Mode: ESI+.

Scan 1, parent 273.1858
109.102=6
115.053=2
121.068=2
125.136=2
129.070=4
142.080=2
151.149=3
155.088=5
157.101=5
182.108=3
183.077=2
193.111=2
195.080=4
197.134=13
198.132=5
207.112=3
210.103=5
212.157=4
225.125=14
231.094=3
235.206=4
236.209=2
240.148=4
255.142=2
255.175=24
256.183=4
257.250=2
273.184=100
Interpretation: Tentatively Galaxolidone, CC1COC(=O)c2cc3c(cc21)C(C)(C)C(C)C3(C)C (C18H24O2, [M+H]+). Retention 6.2 min.
Annotated peaks: m/z 109.102 C8H13+; m/z 115.053 C9H7+; m/z 129.070 C10H9+; m/z 151.149 C11H19+; m/z 157.101 C12H13+; m/z 225.125 C16H17O+; m/z 255.175 C18H23O+; m/z 273.184 precursor
Candidates for C18H24O2 [M+H]+, with the chance of each: Galaxolidone, CC1COC(=O)c2cc3c(cc21)C(C)(C)C(C)C3(C)C 0.52; something else 0.48

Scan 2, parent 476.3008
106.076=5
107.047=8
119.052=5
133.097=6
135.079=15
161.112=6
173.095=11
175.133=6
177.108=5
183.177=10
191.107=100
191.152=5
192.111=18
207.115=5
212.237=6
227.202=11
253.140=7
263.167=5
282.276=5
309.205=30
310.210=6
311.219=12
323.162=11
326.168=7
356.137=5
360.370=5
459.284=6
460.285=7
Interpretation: Ion formula probably C27H42NO6+. Retention 6.1 min.
Annotated peaks: m/z 107.047 C7H7O+; m/z 135.079 C9H11O+; m/z 173.095 C12H13O+; m/z 175.133 C9H19O3+; m/z 191.107 C12H15O2+; m/z 207.115 C16H15+; m/z 212.237 C14H30N+; m/z 227.202 C14H27O2+; m/z 253.140 C14H21O4+; m/z 282.276 C18H36NO+; m/z 309.205 C18H29O4+; m/z 311.219 C18H31O4+
Candidates for C27H38O6 [M+NH4]+, with the chance of each: CCCCOCCOCC(O)COc1ccc(C(C)(C)c2ccc(OCC3CO3)cc2)cc1 0.14; something else 0.86

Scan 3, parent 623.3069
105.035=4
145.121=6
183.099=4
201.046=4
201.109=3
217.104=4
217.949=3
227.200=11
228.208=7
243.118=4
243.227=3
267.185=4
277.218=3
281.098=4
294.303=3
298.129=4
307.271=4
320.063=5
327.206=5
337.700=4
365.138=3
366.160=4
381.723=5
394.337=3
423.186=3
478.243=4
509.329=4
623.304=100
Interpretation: Tentatively (AA-BD)3 cyclic, O=C1CCCCC(=O)OCCCCOC(=O)CCCCC(=O)OCCCCOC(=O)CCCCC(=O)OCCCCO1 or a related isomer (C30H48O12, [M+Na]+). This ion alone may not settle the call. Retention 6.1 min.
Annotated peaks: m/z 145.121 C8H17O2+; m/z 227.200 C14H27O2+; m/z 623.304 precursor

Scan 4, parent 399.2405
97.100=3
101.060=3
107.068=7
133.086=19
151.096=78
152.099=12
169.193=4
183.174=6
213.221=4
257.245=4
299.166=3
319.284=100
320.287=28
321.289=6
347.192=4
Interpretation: Tentatively 2-[2-(2-dodecoxyethoxy)ethoxy]ethyl hydrogen sulfate, CCCCCCCCCCCCOCCOCCOCCOS(=O)(=O)O or a related isomer (C18H38O7S, [M+H]+). Class: Organic sulfuric acids and derivatives. Retention 6.2 min.
Annotated peaks: m/z 107.068 C4H11O3+; m/z 133.086 C6H13O3+; m/z 151.096 C6H15O4+; m/z 169.193 C12H25+; m/z 183.174 C12H23O+; m/z 213.221 C14H29O+; m/z 257.245 C16H33O2+; m/z 319.284 C18H39O4+
Candidates for C18H38O7S [M+H]+, with the chance of each: 2-[2-(2-dodecoxyethoxy)ethoxy]ethyl hydrogen sulfate, CCCCCCCCCCCCOCCOCCOCCOS(=O)(=O)O 0.54; something else 0.46

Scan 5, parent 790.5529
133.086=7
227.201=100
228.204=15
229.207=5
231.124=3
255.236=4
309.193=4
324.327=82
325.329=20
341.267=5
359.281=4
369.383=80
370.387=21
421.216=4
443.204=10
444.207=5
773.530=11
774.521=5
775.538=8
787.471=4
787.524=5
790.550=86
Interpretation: Ion formula probably C38H80NO15+. A better scan would help confirm this. Retention 6.2 min.
Annotated peaks: m/z 133.086 C6H13O3+; m/z 227.201 C14H27O2+; m/z 324.327 C21H42NO+; m/z 341.267 C20H37O4+; m/z 773.530 C38H77O15+; m/z 774.521 C37H76NO15+; m/z 790.550 precursor

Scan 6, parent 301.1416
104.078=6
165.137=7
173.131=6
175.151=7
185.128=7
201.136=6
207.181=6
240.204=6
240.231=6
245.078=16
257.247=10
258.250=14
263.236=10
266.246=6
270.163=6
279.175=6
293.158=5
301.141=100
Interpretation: Ion formula probably C16H22NaO4+. A better scan would help confirm this. Retention 6.2 min.

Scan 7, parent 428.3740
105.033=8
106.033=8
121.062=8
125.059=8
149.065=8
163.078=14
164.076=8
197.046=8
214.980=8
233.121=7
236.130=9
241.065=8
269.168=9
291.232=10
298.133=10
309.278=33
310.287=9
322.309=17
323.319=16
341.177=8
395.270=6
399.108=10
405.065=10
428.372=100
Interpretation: Ion formula probably C25H50NO4+. Retention 6.1 min.

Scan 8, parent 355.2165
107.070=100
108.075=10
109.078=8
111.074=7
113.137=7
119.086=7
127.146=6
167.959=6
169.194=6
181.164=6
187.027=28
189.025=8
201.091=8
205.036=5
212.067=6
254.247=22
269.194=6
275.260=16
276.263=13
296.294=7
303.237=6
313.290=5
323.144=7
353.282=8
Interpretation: Tentatively 2-(2-dodecoxyethoxy)ethyl hydrogen sulfate, CCCCCCCCCCCCOCCOCCOS(=O)(=O)O or a related isomer (C16H34O6S, [M+H]+). Class: Organic sulfuric acids and derivatives. A better scan would help confirm this. Retention 6.1 min.
Annotated peaks: m/z 107.070 C4H11O3+; m/z 127.146 C9H19+; m/z 169.194 C12H25+; m/z 187.027 C4H11O6S+; m/z 275.260 C16H35O3+
Candidates for C16H34O6S [M+H]+, with the chance of each: 2-(2-dodecoxyethoxy)ethyl hydrogen sulfate, CCCCCCCCCCCCOCCOCCOS(=O)(=O)O 0.69; something else 0.31

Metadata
Source: Homo sapiens
MS platform: maXis
Material: skin swab
Dataset: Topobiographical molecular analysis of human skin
